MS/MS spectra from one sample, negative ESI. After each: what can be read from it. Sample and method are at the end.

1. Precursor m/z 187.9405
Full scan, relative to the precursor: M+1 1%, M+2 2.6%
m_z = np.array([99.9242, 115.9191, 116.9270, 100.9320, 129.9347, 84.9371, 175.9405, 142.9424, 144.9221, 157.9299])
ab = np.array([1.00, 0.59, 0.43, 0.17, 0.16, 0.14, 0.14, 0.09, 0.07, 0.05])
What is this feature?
Reads as inorganic or metal-containing ion. Retention time: 8.8 min. CE 30.

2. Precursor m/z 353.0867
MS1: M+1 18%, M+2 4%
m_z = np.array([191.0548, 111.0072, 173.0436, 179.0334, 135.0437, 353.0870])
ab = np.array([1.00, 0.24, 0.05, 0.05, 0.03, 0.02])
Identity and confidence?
Tentatively Chlorogenic Acid, O=C(C=Cc1ccc(O)c(O)c1)OC1CC(O)(C(=O)O)CC(O)C1O (C16H18O9, [M-H]-). Class: Cinnamic acids and derivatives. Retention time: 8.8 min. CE 30.
Peak formulas, by exact mass: 111.0072 C5H3O3- | 173.0436 C7H9O5- | 179.0334 C9H7O4- | 191.0548 C7H11O6- | 353.0870 precursor
Possible structures for C16H18O9 [M-H]- (probability): Chlorogenic Acid, O=C(C=Cc1ccc(O)c(O)c1)OC1CC(O)(C(=O)O)CC(O)C1O (0.53) | 1-Caffeoylquinic acid, O=C(C=Cc1ccc(O)c(O)c1)OC1(C(=O)O)CC(O)C(O)C(O)C1 (0.05) | Cryptochlorogenic acid, O=C(C=Cc1ccc(O)c(O)c1)OC1C(O)CC(O)(C(=O)O)CC1O (0.05) | other (0.37)

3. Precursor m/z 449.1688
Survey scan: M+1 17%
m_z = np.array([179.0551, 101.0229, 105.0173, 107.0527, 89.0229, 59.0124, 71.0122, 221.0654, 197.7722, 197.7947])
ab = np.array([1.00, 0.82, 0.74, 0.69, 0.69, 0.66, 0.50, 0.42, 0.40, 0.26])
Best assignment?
Fragments with one fitting formula: 105.0173 C3H5O4-, 89.0229 C3H5O3-, 71.0122 C3H3O2-, 59.0124 C2H3O2-. Often a marker: 89.0229 (lactate); isomers are possible. Tentative formulas, best first: C16H33O12S- 0.35. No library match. Retention time: 8.8 min. CE 30.

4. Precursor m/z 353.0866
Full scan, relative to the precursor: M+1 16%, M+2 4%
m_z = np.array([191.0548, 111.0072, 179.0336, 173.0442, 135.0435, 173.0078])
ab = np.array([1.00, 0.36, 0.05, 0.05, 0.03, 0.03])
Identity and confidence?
Tentatively Chlorogenic Acid, O=C(C=Cc1ccc(O)c(O)c1)OC1CC(O)(C(=O)O)CC(O)C1O (C16H18O9, [M-H]-). Class: Cinnamic acids and derivatives. Retention time: 8.8 min. CE 30.
Peak formulas, by exact mass: 111.0072 C5H3O3- | 173.0442 C7H9O5- | 179.0336 C9H7O4- | 191.0548 C7H11O6-
Possible structures for C16H18O9 [M-H]- (probability): Chlorogenic Acid, O=C(C=Cc1ccc(O)c(O)c1)OC1CC(O)(C(=O)O)CC(O)C1O (0.52) | 1-Caffeoylquinic acid, O=C(C=Cc1ccc(O)c(O)c1)OC1(C(=O)O)CC(O)C(O)C(O)C1 (0.05) | Cryptochlorogenic acid, O=C(C=Cc1ccc(O)c(O)c1)OC1C(O)CC(O)(C(=O)O)CC1O (0.05) | other (0.38)

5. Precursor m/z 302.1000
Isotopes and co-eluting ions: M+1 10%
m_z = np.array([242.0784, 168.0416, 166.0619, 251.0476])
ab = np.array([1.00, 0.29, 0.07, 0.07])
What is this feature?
Tentatively Glycero-3-phosphocholine, C[N+](C)(C)CCOP(=O)([O-])OCC(O)CO (C8H20NO6P, [M+HCOO]-). A better scan would help confirm this. Retention time: 8.8 min. CE 30.
Peak formulas, by exact mass: 166.0619 C5H13NO3P- | 168.0416 C4H11NO4P- | 242.0784 C7H17NO6P- (C2H4O2 lost)
Possible structures for C8H20NO6P [M+HCOO]- (probability): Glycero-3-phosphocholine, C[N+](C)(C)CCOP(=O)([O-])OCC(O)CO (0.69) | other (0.31)

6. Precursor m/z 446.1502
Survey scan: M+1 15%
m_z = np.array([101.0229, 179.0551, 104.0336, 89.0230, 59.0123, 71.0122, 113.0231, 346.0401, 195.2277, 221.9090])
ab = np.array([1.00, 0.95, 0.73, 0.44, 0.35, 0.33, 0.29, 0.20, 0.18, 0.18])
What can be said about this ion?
Fragments with one fitting formula: 104.0336 C3H6NO3-, 89.0230 C3H5O3-, 71.0122 C3H3O2-, 59.0123 C2H3O2-. Often a marker: 89.0230 (lactate); isomers are possible. No confident formula. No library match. Retention time: 8.8 min. CE 30.

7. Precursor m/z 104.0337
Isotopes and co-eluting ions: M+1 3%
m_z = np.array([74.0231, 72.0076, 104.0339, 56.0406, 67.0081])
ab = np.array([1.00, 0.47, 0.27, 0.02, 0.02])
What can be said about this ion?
Tentative composition C3H6NO3-. Retention time: 8.8 min. CE 30.
Peak formulas, by exact mass: 72.0076 C2H2NO2- (CH4O lost) | 74.0231 C2H4NO2- (CH2O lost) | 104.0339 precursor
Possible structures for C3H7NO3 [M-H]- (probability): SERINE, NC(CO)C(=O)O (0.48) | other (0.52)

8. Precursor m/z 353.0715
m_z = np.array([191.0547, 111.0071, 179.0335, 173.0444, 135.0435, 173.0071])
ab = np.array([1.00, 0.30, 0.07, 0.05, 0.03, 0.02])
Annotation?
Tentative composition C12H17O12-. The spectrum may be mixed. Retention time: 8.8 min. CE 30.
Peak formulas, by exact mass: 111.0071 C5H3O3- | 173.0444 C7H9O5- | 179.0335 C9H7O4- | 191.0547 C7H11O6-

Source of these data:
Organism or sample type: Homo sapiens
Mass spectrometer: Thermo Q Exactive Plus Orbitrap
Sample: time: time point 7; method: HILIC, negative mode; material: jejunum lumen supernatant; factor: Time point 7
Project: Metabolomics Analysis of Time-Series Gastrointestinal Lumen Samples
